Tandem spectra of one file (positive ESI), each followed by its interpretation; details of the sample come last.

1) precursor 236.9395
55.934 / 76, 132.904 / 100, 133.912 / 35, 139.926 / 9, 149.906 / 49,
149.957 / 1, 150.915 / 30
Reads as inorganic or metal-containing ion. Eluted at 0.4 min.

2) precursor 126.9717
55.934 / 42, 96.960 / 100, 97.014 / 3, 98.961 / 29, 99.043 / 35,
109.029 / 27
Reads as inorganic or metal-containing ion. Eluted at 0.4 min.

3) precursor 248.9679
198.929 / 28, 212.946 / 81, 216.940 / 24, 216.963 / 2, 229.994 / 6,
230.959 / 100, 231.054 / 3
Reads as inorganic or metal-containing ion. Eluted at 0.4 min.

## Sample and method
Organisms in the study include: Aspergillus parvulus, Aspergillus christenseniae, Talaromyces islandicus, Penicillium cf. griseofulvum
Instrument: 6545 Q-TOF LC/MS
Dataset: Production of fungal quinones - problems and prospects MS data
Keywords: Penicillium, quinones, toluquinone, terreic acid, anthraquinones
